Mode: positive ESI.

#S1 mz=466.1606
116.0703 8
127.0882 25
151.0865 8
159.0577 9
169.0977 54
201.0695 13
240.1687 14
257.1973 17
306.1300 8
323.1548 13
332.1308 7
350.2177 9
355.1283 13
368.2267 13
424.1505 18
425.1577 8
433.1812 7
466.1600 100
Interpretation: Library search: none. No formula scored well. Precursor loses C2H2O to 424.1505. Low-mass fragments fit 169.0977 C8H13N2O2+, 116.0703 C5H10NO2+. Retention 2.4 min.

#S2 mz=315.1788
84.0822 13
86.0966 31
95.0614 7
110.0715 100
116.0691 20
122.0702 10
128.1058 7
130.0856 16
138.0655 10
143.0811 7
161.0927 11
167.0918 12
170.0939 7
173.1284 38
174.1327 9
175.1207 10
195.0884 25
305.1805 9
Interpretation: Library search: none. No formula scored well. Low-mass fragments fit 167.0918 C6H15O5+, 143.0811 C6H11N2O2+, 110.0715 C5H8N3+, 86.0966 C5H12N+. Retention 2.4 min.

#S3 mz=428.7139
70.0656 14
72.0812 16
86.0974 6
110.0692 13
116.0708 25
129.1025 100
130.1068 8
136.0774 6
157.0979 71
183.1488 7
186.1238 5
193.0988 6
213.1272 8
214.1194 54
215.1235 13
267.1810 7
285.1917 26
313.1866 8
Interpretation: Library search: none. No formula scored well. Low-mass fragments fit 129.1025 C6H13N2O+, 116.0708 C5H10NO2+, 72.0812 C4H10N+, 70.0656 C4H8N+. Retention 2.8 min.

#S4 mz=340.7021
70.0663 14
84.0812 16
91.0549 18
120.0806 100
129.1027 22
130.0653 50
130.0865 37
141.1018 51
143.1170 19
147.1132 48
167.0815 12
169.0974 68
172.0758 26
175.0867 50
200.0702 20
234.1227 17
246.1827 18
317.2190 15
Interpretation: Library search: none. No formula scored well. Low-mass fragments fit 130.0865 C6H12NO2+, 130.0653 C9H8N+, 129.1027 C6H13N2O+, 120.0806 C8H10N+, 91.0549 C7H7+, 84.0812 C5H10N+. Retention 2.8 min.

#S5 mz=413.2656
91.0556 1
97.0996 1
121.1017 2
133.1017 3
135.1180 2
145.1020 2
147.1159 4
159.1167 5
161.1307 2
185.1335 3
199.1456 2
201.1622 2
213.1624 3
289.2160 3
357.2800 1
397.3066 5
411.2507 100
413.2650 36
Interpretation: Ion formula C24H38NaO4+; adduct and structure open. This scan alone may not settle the call. Retention 5.8 min.

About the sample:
Source: Acinonyx jubatus
Acquired on: maXis
Method: C18 positive ESI maXis
Health: healthy
Treatment: diet change to new meat diet
Time: DAY 14
Material: feces
Project: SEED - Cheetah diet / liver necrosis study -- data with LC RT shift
